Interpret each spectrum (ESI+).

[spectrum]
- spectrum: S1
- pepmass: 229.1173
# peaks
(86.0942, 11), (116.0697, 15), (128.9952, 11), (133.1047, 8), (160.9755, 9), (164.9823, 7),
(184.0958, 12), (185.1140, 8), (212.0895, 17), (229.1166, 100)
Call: Tentative composition C10H17N2O4+. Retention 1.4 min.

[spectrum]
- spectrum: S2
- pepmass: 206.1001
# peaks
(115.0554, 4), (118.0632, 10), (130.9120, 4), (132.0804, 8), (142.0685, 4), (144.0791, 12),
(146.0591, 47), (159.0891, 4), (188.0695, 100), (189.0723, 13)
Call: Small ions: 144.0791 C10H10N+, 132.0804 C9H10N+. Retention 1.4 min.

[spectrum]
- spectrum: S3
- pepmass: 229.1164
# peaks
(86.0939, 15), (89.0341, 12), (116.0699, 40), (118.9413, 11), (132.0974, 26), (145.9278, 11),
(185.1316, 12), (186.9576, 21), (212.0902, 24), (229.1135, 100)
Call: Losses from the precursor: NH3 to 212.0902. Small ions: 116.0699 C5H10NO2+. Retention 1.4 min.

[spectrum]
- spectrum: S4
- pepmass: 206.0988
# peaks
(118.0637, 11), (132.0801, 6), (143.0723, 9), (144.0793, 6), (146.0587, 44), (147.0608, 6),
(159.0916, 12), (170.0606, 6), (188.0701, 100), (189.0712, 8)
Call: Small ions: 144.0793 C10H10N+, 132.0801 C9H10N+, 118.0637 C8H8N+. Retention 1.4 min.

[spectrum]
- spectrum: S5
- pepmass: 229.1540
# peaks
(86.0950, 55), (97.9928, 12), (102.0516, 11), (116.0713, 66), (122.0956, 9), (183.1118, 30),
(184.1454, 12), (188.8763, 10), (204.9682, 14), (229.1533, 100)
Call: Tentative composition C11H21N2O3+. Retention 1.5 min.

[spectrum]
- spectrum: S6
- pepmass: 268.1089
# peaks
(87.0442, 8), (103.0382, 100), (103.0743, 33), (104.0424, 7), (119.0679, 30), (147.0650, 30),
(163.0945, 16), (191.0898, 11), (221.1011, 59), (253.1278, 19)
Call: Small ions: 87.0442 C4H7O2+. Retention 1.9 min.

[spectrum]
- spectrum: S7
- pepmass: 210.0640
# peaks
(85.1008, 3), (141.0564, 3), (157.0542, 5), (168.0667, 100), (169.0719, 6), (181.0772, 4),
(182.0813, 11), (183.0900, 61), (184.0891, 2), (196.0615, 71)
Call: Probably not a sample metabolite as such: calcium adduct ion, CaC6H15N2O2Na+. Retention 1.9 min.

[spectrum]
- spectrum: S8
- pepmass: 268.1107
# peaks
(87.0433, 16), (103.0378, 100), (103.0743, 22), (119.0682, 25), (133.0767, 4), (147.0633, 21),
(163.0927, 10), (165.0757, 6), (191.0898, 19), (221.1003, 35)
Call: Small ions: 87.0433 C4H7O2+. Retention 1.9 min.

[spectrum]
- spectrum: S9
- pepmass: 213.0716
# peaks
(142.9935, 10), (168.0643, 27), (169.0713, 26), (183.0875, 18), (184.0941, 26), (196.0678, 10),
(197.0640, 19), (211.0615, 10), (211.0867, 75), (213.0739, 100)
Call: Not annotated. Retention 1.9 min.

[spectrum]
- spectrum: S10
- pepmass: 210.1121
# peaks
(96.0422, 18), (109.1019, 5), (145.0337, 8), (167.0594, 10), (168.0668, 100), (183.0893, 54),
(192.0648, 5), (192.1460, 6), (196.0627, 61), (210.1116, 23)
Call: Tentative composition C11H16NO3+. A better scan would help confirm this. Retention 2.0 min.

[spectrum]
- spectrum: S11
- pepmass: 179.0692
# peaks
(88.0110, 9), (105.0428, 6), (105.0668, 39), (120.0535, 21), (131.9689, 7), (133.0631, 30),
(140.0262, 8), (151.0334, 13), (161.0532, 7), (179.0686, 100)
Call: Ion C10H11O3+, likely [M+H]+ of C10H10O3; structure open. Retention 2.0 min.

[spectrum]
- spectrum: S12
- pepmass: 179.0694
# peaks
(84.9640, 3), (91.0563, 4), (105.0689, 36) C8H9+ loss of C2H2O3, (107.0001, 3), (119.0475, 7) C8H7O+ loss of C2H4O2, (120.0533, 2),
(129.1002, 3), (133.0636, 32) C9H9O+ loss of CH2O2, (155.9746, 2), (179.0693, 100) C10H11O3+ (precursor)
Call: Ion C10H11O3+, likely [M+H]+ of C10H10O3; structure open. A better scan would help confirm this. Retention 2.0 min.

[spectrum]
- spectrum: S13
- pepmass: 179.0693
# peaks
(86.0935, 4), (91.0539, 4) C7H7+ loss of C3H4O3, (104.0608, 5) C8H8+•, (105.0692, 47) C8H9+ loss of C2H2O3, (106.0753, 3), (133.0646, 37) C9H9O+ loss of CH2O2,
(134.0385, 3), (135.0313, 3), (155.0239, 3), (179.0681, 100) C10H11O3+ (precursor)
Call: Ion C10H11O3+, likely [M+H]+ of C10H10O3; structure open. Retention 2.0 min.

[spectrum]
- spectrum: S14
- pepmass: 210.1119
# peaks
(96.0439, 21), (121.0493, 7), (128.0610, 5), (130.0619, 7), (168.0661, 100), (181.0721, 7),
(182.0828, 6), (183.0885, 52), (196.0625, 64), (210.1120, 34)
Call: Tentative composition C11H16NO3+. A better scan would help confirm this. Retention 2.0 min.

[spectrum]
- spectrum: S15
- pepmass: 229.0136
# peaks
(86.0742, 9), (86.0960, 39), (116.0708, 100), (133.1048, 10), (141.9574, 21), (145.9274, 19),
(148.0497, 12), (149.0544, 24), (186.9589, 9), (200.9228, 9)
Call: Unknown. Retention 2.0 min.

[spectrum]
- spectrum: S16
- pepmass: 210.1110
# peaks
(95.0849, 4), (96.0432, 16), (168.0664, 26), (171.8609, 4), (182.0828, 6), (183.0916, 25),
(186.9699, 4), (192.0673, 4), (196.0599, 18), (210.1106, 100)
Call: Tentative composition C11H16NO3+. A better scan would help confirm this. Retention 2.0 min.

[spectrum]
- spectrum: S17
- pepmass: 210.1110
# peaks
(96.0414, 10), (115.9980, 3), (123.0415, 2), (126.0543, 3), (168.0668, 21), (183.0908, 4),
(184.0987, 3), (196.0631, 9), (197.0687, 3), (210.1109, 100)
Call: Tentative composition C11H16NO3+. A better scan would help confirm this. Retention 2.0 min.

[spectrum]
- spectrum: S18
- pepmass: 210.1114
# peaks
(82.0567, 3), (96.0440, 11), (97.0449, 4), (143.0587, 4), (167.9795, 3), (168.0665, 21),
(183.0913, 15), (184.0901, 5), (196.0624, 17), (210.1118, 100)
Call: Tentative composition C11H16NO3+. A better scan would help confirm this. Retention 2.0 min.

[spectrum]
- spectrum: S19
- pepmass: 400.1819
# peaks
(151.1275, 4), (152.0530, 17), (164.0557, 11), (193.1221, 3), (221.1184, 4), (238.1287, 100) C13H17N3Na+,
(239.1240, 6) C11H20NaO4+, (257.0109, 4), (334.1404, 4), (400.1809, 68) C19H27N3NaO5+ (precursor)
Call: [M+Na]+ of C19H27N3O5; probably Tyr-Val-Pro, CC(C)C(NC(=O)C(N)Cc1ccc(O)cc1)C(=O)N1CCCC1C(=O)O or a near isomer. Likely class: Carboxylic acids and derivatives. Another ion of the same compound would help confirm this. Retention 2.1 min.

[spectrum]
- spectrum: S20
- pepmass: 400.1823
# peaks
(152.0555, 12) C5H6N5O+, (164.0570, 12) C8H8N2O2+•, (220.1201, 5), (238.1294, 100), (239.1347, 15), (246.8996, 2),
(329.0576, 2), (381.0359, 2), (398.2084, 2), (400.1833, 47) C16H26N5O7+ (precursor)
Call: Tentative composition C16H26N5O7+. Retention 2.1 min.

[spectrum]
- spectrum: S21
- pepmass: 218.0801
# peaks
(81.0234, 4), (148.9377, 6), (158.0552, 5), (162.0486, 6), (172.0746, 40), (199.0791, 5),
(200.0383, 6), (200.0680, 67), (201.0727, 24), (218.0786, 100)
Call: Tentative composition C12H12NO3+. Another ion of the same compound would help confirm this. Retention 2.2 min.

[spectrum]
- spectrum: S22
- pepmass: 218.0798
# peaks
(144.0455, 4), (159.0735, 2), (161.1287, 2), (162.0549, 3), (172.0731, 31), (173.0768, 3),
(200.0691, 53) C12H10NO2+ loss of H2O, (201.0701, 10), (211.8235, 2), (218.0796, 100) C12H12NO3+ (precursor)
Call: Tentative composition C12H12NO3+. Another ion of the same compound would help confirm this. Retention 2.3 min.

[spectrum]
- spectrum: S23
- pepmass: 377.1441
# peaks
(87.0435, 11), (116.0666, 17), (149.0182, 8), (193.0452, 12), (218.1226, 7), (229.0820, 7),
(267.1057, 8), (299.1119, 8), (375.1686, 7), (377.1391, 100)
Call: Small ions: 87.0435 C4H7O2+. Retention 2.3 min.

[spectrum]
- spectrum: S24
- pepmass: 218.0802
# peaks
(107.0507, 2), (158.0597, 8) C10H8NO+ loss of C2H4O2, (159.0700, 6), (172.0759, 31), (173.0270, 3), (200.0700, 50) C12H10NO2+ loss of H2O,
(201.0695, 12), (201.1727, 2), (215.0616, 3), (218.0799, 100) C12H12NO3+ (precursor)
Call: Tentative composition C12H12NO3+. Another ion of the same compound would help confirm this. Retention 2.3 min.

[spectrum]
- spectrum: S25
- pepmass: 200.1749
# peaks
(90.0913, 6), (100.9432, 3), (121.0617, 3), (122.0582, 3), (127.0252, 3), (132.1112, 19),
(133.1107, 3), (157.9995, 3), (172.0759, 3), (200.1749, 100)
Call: Ion formula C10H22N3O+; adduct and structure open. A better scan would help confirm this. Retention 2.3 min.

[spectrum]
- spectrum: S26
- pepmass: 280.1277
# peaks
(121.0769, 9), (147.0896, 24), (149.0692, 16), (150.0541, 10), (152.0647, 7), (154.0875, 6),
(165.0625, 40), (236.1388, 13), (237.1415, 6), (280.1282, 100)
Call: Ion formula C13H18N3O4+; adduct and structure open. A better scan would help confirm this. Retention 2.3 min.

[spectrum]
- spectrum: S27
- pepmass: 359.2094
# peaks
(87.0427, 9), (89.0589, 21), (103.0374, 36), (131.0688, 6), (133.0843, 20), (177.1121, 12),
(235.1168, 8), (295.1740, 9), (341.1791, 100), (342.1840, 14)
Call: Probably not a sample metabolite as such: magnesium adduct ion, MgC17H35O4S+. Retention 2.4 min.

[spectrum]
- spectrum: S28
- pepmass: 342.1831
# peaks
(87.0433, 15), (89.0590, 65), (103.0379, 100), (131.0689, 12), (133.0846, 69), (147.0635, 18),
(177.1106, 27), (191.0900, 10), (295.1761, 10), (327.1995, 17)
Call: Probably not a sample metabolite as such: magnesium adduct ion, MgC11H30N2O8+. Retention 2.4 min.

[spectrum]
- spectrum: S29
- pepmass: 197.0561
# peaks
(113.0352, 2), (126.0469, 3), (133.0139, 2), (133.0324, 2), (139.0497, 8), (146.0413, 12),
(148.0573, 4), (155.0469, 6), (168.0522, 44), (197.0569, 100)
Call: Tentative composition C11H10NaO2+. Another ion of the same compound would help confirm this. Retention 2.4 min.

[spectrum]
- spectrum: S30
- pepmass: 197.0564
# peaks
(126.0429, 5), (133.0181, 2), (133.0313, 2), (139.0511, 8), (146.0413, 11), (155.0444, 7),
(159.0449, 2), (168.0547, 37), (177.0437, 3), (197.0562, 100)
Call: Tentative composition C11H10NaO2+. Another ion of the same compound would help confirm this. Retention 2.4 min.

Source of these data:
Species: Homo sapiens
Instrument: maXis
Study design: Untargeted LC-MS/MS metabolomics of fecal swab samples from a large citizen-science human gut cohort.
Sample metadata: material: feces; extract: 90% ethanol, resuspended in 50% methanol; clinical group: healthy
Project: AmericanGut3K dataset
